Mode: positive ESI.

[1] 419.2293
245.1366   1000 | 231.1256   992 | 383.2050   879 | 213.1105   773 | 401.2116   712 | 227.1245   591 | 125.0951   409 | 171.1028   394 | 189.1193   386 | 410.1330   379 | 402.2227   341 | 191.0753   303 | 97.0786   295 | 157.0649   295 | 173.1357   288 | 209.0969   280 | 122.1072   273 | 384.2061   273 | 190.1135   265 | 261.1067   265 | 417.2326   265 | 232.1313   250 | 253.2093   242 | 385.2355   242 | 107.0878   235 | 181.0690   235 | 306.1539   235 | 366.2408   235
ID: Best ion formula, uncertain: C20H35O9+. A better scan would help confirm this. RT 245 s.

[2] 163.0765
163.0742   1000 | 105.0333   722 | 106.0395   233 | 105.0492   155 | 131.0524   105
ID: Composition C10H11O2+; not identified further. A better scan would help confirm this. RT 246 s.
Structure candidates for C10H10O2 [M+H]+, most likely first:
  3-methoxy-1-phenylprop-2-en-1-one, COC=CC(=O)c1ccccc1 0.11
  Benzoylacetone, CC(=O)CC(=O)c1ccccc1 0.04
  not listed 0.85
Peak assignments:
  163.0742: C10H11O2+ precursor
  105.0333: C7H5O+

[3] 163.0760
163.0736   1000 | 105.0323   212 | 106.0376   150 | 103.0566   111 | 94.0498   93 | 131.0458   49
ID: Best ion formula, uncertain: C10H11O2+. May be an in-source fragment. RT 248 s.

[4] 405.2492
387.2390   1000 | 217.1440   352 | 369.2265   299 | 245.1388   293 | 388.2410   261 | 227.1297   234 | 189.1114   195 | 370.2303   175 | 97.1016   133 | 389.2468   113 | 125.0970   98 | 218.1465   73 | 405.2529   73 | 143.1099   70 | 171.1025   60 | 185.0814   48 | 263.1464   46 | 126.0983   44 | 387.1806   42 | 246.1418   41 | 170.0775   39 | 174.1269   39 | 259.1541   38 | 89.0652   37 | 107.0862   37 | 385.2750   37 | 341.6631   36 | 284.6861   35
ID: Best ion formula, uncertain: C20H37O8+. RT 250 s.
Peak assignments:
  405.2529: C20H37O8+ precursor
  387.2390: C20H35O7+
  369.2265: C20H33O6+
  263.1464: C12H23O6+
  245.1388: C12H21O5+
  227.1297: C12H19O4+
  217.1440: C11H21O4+
  189.1114: C9H17O4+
  185.0814: C9H13O4+
  171.1025: C9H15O3+
  125.0970: C8H13O+
  97.1016: C7H13+

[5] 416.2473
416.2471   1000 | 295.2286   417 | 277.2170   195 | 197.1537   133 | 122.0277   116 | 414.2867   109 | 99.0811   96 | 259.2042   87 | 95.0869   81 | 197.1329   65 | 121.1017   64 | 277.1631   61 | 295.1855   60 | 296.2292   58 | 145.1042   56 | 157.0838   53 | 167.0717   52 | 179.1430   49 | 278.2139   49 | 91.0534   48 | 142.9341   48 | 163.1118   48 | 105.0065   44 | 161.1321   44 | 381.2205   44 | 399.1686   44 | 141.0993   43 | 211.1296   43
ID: C21H38NO5S+; most likely C21H37NO5S as [M+H]+. No structure assigned. A better scan would help confirm this. RT 254 s.
Peak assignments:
  416.2471: C21H38NO5S+ precursor
  295.2286: C18H31O3+
  259.2042: C18H27O+
  197.1537: C12H21O2+
  197.1329: C15H17+
  179.1430: C12H19O+
  167.0717: C9H11O3+
  163.1118: C11H15O+
  161.1321: C12H17+
  145.1042: C8H17S+
  122.0277: C3H8NO2S+
  121.1017: C9H13+
  99.0811: C6H11O+
  95.0869: C7H11+
  91.0534: C7H7+

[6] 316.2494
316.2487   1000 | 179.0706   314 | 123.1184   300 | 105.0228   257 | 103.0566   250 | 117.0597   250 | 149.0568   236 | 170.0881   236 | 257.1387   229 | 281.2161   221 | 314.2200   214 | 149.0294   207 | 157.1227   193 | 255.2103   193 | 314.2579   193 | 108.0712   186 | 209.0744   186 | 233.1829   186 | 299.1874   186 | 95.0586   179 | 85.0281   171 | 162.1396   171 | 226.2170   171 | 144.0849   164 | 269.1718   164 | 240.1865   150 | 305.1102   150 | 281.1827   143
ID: Best ion formula, uncertain: C17H34NO4+. A better scan would help confirm this. Some main peaks are unassigned, so the spectrum may be mixed. RT 254 s.

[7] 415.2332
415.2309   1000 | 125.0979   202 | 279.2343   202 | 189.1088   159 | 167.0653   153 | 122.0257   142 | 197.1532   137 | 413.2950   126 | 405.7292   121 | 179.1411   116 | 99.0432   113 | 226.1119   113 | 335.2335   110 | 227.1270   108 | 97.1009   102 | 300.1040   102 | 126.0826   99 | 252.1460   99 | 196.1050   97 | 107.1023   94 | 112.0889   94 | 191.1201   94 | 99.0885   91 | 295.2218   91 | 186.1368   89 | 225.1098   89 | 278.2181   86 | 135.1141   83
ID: Best ion formula, uncertain: C21H35O8+. A better scan would help confirm this. RT 257 s.

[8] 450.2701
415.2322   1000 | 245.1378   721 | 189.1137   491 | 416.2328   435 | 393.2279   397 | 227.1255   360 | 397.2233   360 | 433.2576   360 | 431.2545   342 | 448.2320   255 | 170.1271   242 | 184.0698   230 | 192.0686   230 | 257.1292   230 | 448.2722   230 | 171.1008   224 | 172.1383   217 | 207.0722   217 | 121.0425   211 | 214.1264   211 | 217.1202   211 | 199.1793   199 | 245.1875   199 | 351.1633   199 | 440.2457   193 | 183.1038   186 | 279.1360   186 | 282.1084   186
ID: Composition C21H40NO9+; not identified further. A better scan would help confirm this. RT 259 s.
Peak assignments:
  415.2322: C21H35O8+
  397.2233: C21H33O7+
  351.1633: C15H27O9+
  245.1875: C17H25O+
  245.1378: C12H21O5+
  227.1255: C12H19O4+
  217.1202: C14H17O2+
  189.1137: C9H17O4+
  171.1008: C9H15O3+

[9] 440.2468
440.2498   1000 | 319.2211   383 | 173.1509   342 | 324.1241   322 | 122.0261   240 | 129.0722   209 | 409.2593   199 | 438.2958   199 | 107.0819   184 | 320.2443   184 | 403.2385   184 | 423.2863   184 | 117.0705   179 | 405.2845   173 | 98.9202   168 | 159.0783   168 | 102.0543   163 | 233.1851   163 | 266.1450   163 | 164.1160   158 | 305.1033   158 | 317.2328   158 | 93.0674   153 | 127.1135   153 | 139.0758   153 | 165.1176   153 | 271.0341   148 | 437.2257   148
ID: Best ion formula, uncertain: C23H38NO5S+. A better scan would help confirm this. RT 259 s.

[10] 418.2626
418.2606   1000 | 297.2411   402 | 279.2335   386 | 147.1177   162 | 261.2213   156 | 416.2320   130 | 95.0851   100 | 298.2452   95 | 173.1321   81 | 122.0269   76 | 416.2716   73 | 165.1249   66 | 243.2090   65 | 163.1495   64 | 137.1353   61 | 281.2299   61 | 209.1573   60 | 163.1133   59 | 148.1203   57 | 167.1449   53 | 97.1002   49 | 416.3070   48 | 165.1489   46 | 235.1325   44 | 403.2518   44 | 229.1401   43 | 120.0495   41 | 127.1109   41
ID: C21H40NO5S+; most likely C21H39NO5S as [M+H]+. No structure assigned. A better scan would help confirm this. RT 260 s.
Peak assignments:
  418.2606: C21H40NO5S+ precursor
  297.2411: C18H33O3+
  281.2299: C18H33S+
  279.2335: C18H31O2+
  261.2213: C18H29O+
  243.2090: C18H27+
  173.1321: C13H17+
  167.1449: C11H19O+
  163.1495: C12H19+
  147.1177: C11H15+
  127.1109: C8H15O+
  122.0269: C3H8NO2S+
  120.0495: C4H10NOS+
  97.1002: C7H13+
  95.0851: C7H11+

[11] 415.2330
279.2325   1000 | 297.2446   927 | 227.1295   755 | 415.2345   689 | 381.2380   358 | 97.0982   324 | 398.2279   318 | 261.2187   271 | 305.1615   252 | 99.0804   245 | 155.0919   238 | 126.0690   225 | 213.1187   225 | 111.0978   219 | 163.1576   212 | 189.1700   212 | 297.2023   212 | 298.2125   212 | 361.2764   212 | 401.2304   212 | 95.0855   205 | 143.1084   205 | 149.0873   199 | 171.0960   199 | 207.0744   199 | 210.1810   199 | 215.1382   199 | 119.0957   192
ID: Best ion formula, uncertain: C21H35O8+. A better scan would help confirm this. RT 261 s.

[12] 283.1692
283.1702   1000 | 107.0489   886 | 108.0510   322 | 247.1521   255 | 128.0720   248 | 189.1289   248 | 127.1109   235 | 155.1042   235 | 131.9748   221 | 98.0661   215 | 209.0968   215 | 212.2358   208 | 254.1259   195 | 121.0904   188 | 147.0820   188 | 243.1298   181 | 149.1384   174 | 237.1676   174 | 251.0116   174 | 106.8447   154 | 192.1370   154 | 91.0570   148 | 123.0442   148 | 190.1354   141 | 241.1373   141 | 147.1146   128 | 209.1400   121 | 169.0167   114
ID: Best ion formula, uncertain: C19H23O2+. RT 261 s.

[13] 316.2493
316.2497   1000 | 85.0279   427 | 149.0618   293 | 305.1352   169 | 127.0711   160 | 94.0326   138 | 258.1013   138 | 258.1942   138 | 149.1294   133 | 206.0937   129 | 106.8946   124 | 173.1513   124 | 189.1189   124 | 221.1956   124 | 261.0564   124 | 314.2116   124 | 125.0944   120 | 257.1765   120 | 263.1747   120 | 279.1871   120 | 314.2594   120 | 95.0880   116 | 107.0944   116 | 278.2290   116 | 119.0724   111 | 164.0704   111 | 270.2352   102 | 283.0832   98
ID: Best ion formula, uncertain: C17H34NO4+. A better scan would help confirm this. Some main peaks are unassigned, so the spectrum may be mixed. RT 263 s.

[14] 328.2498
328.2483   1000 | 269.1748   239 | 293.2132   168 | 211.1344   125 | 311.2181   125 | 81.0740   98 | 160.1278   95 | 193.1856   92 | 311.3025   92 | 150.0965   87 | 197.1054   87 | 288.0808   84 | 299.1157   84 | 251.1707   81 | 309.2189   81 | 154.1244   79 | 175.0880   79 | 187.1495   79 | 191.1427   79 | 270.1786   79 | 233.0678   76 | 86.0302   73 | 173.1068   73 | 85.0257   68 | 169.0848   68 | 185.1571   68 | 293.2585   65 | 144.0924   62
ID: Best ion formula, uncertain: C18H34NO4+. A better scan would help confirm this. RT 263 s.

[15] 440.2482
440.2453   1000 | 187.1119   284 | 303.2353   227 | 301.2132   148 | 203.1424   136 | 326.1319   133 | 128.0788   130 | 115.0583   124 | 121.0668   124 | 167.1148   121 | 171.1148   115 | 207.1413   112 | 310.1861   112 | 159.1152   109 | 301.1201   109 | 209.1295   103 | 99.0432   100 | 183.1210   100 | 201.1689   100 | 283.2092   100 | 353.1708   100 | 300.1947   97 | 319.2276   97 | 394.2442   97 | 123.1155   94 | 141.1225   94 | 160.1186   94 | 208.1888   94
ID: Best ion formula, uncertain: C23H38NO5S+. A better scan would help confirm this. RT 264 s.
Peak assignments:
  440.2453: C23H38NO5S+ precursor
  394.2442: C22H36NO3S+
  310.1861: C17H28NO2S+
  301.2132: C20H29O2+
  300.1947: C19H26NO2+
  207.1413: C10H23O2S+
  203.1424: C14H19O+
  201.1689: C12H25S+
  187.1119: C13H15O+
  183.1210: C11H19S+
  159.1152: C12H15+
  123.1155: C9H15+
  121.0668: C5H13OS+
  115.0583: C6H11S+
  99.0432: C5H7O2+

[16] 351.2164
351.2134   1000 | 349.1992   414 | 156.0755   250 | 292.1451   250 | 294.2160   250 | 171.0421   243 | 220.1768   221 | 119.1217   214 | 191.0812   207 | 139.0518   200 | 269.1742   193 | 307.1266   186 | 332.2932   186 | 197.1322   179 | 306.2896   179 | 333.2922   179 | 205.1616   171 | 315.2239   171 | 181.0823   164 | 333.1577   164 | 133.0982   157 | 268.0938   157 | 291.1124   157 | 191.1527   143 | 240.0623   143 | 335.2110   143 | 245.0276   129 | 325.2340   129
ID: Best ion formula, uncertain: C20H31O5+. A better scan would help confirm this. Some main peaks are unassigned, so the spectrum may be mixed. RT 266 s.

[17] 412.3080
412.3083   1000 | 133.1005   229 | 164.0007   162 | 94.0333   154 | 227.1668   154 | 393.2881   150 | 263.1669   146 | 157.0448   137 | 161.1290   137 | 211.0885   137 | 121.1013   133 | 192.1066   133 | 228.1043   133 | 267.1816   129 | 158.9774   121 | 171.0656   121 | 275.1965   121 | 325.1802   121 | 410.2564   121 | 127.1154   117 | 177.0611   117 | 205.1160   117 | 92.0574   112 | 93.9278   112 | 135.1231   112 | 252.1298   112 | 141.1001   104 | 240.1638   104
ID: Best ion formula, uncertain: C23H42NO5+. A better scan would help confirm this. RT 267 s.

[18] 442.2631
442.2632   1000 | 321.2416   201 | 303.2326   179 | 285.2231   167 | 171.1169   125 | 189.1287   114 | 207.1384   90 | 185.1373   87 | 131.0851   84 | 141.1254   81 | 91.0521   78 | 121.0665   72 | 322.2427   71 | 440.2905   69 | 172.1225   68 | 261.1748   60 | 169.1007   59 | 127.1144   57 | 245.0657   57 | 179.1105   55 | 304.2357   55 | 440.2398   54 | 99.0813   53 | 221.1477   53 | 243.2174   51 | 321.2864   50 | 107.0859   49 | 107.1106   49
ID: C23H40NO5S+; most likely C23H39NO5S as [M+H]+. No structure assigned. A better scan would help confirm this. RT 268 s.
Peak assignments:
  442.2632: C23H40NO5S+ precursor
  321.2416: C20H33O3+
  207.1384: C13H19O2+
  185.1373: C11H21S+
  179.1105: C8H19O2S+
  171.1169: C13H15+
  169.1007: C13H13+
  131.0851: C10H11+
  107.0859: C8H11+
  99.0813: C6H11O+

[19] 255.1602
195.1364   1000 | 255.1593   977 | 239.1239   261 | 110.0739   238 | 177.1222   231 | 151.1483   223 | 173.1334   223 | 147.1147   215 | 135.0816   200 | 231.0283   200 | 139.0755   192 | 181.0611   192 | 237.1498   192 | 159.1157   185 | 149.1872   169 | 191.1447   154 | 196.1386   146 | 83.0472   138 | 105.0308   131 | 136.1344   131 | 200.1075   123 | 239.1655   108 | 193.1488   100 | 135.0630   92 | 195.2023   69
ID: Best ion formula, uncertain: C14H23O4+. A better scan would help confirm this. RT 270 s.
Peak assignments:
  255.1593: C14H23O4+ precursor
  237.1498: C14H21O3+
  195.1364: C12H19O2+
  191.1447: C13H19O+
  173.1334: C13H17+
  159.1157: C12H15+
  151.1483: C11H19+
  139.0755: C8H11O2+
  135.0816: C9H11O+

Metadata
Source: Homo sapiens
MS platform: maXis
Study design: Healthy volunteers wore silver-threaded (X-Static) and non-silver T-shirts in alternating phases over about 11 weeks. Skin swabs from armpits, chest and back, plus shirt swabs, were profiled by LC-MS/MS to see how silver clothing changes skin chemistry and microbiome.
Sample: clinical group: healthy; material: skin swab, armpit; method: reverse phase C18, positive ESI, Maxis Impact II; time: Week 11
Study: Lululemon clothes study
